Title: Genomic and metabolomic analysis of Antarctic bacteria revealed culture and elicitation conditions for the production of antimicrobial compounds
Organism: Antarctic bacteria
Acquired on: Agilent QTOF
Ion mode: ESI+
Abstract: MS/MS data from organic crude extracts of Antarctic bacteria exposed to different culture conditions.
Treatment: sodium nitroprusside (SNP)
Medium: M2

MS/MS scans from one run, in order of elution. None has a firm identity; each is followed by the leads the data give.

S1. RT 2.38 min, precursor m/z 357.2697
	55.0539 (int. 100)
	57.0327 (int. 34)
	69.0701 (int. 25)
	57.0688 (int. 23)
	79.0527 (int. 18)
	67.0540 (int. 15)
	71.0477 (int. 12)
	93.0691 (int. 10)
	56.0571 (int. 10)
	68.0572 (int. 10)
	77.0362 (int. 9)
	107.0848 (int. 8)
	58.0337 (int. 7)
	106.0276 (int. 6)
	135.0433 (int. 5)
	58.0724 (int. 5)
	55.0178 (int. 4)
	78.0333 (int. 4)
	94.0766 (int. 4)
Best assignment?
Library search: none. No formula scored well. Fragments with one fitting formula: 69.0701 C5H9+, 57.0688 C4H9+, 57.0327 C3H5O+, 55.0539 C4H7+.

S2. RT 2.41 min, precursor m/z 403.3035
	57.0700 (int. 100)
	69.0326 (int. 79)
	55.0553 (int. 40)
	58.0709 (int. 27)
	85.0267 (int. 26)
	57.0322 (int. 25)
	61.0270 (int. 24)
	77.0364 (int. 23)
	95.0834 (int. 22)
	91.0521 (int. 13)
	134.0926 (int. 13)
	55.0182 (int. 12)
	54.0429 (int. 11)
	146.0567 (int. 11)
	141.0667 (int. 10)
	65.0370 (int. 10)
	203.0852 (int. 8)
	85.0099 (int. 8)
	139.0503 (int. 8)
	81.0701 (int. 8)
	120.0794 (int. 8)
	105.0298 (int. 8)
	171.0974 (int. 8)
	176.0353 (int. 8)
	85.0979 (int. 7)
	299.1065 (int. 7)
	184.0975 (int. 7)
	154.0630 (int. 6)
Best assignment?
Tentative composition C22H43O6+. Estimated probability 0.69.
Possible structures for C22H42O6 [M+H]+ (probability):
Span 40, CCCCCCCCCCCCCCCC(=O)OCC(O)C1OCC(O)C1O: 30%
not listed: 70%
Fragment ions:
55.0182 C3H3O+
55.0553 C4H7+
57.0322 C3H5O+
57.0700 C4H9+
61.0270 C2H5O2+
65.0370 C5H5+
69.0326 C4H5O+
81.0701 C6H9+
85.0267 C4H5O2+

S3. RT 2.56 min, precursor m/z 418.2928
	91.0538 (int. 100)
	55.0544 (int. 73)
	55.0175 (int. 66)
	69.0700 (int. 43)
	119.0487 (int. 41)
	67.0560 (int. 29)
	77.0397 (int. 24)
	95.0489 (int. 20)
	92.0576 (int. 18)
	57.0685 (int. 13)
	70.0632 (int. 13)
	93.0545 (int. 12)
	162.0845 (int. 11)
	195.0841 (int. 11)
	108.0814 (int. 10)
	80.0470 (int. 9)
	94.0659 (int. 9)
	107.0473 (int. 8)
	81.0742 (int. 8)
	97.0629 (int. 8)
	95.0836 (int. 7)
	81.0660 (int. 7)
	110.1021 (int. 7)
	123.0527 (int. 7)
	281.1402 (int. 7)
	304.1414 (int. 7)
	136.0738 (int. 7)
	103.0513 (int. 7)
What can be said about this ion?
Tentative composition C25H40NO4+. Estimated probability 0.61.
Fragment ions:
55.0175 C3H3O+
55.0544 C4H7+
57.0685 C4H9+
69.0700 C5H9+
77.0397 C6H5+
91.0538 C7H7+
93.0545 C3H9O3+
95.0489 C6H7O+
95.0836 C7H11+
97.0629 C6H9O+
107.0473 C7H7O+
119.0487 C8H7O+
